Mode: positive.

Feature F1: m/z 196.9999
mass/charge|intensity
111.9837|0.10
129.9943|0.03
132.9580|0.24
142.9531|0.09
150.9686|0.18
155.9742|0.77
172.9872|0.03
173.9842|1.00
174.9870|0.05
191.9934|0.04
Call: Reads as inorganic or metal-containing ion. It comes off at 14.9 min.

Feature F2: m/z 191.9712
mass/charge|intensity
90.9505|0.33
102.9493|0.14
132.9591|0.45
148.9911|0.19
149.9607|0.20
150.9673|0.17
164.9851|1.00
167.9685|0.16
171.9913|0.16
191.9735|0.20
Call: Reads as inorganic or metal-containing ion. It comes off at 15.0 min.

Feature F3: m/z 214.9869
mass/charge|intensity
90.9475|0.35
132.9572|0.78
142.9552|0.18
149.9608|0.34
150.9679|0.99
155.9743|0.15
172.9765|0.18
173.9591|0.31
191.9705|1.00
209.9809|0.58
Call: Reads as inorganic or metal-containing ion. It comes off at 15.0 min.

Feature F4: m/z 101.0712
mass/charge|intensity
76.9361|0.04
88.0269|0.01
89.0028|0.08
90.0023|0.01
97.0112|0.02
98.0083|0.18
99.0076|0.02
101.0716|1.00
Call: Ion formula C4H9N2O+; adduct and structure open. This scan alone may not settle the call. It comes off at 14.7 min.

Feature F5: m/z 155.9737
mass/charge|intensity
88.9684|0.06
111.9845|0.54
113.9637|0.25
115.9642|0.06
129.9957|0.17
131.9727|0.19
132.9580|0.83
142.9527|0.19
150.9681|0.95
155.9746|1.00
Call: Reads as inorganic or metal-containing ion. It comes off at 14.9 min.

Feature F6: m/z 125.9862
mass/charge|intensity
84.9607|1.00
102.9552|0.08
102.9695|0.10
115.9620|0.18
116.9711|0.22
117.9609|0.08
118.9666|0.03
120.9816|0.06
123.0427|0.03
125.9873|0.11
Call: Reads as inorganic or metal-containing ion. It comes off at 14.8 min.

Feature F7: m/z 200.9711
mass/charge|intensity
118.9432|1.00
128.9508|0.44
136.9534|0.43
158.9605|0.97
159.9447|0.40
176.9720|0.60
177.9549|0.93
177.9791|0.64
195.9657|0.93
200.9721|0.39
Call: Reads as inorganic or metal-containing ion. It comes off at 14.8 min.

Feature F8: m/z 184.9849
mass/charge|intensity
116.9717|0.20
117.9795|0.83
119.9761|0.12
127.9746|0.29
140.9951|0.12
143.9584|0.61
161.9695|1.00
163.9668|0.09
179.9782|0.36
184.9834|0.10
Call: Reads as inorganic or metal-containing ion. It comes off at 14.7 min.

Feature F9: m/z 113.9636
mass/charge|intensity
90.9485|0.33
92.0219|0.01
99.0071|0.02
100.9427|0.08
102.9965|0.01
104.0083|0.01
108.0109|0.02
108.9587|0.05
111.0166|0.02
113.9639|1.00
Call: Reads as inorganic or metal-containing ion. It comes off at 14.8 min.

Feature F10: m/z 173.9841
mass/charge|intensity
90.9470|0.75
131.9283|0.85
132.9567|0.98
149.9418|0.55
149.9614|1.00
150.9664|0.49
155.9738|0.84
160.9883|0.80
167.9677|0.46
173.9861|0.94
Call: Reads as inorganic or metal-containing ion. It comes off at 14.8 min.

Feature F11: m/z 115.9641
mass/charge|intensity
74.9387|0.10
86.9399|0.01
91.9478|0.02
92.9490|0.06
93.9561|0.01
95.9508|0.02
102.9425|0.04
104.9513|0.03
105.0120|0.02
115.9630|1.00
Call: Reads as inorganic or metal-containing ion. It comes off at 14.7 min.

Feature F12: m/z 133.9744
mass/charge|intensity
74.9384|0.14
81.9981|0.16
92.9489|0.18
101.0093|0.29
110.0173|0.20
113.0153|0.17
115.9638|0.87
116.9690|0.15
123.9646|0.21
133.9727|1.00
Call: Reads as inorganic or metal-containing ion. It comes off at 14.7 min.

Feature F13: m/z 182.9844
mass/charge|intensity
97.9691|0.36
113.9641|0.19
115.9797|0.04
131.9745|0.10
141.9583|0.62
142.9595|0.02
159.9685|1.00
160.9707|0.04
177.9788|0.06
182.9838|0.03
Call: Reads as inorganic or metal-containing ion. It comes off at 14.9 min.

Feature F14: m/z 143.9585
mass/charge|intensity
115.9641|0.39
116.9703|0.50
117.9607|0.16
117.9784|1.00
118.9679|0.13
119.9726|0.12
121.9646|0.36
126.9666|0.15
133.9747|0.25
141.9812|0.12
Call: Reads as inorganic or metal-containing ion. It comes off at 14.7 min.

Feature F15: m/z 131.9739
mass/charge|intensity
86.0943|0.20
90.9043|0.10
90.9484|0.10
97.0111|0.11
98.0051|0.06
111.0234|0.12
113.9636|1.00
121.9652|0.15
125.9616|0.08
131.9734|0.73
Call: Reads as inorganic or metal-containing ion. It comes off at 14.9 min.

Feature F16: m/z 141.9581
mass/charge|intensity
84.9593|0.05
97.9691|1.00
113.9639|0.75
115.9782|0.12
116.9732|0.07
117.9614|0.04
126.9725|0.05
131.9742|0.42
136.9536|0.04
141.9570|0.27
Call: Reads as inorganic or metal-containing ion. It comes off at 14.8 min.

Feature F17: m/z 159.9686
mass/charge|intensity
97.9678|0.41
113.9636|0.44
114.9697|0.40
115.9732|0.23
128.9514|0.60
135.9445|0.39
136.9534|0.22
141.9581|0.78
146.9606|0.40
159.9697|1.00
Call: Reads as inorganic or metal-containing ion. It comes off at 14.8 min.

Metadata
Source: Mus musculus
Instrument: maXis
Study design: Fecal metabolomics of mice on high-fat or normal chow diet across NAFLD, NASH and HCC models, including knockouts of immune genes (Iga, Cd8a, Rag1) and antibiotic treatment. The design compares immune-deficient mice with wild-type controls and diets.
Extract: ethanol-water (9:1)
Material: feces
Time: 11 months
Health: NASH, obesity, HCC
Treatment: high-fat diet
Genotype: wild type
Antibiotics: none
Method: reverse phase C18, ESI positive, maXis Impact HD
Strain: C57Bl/6
Study: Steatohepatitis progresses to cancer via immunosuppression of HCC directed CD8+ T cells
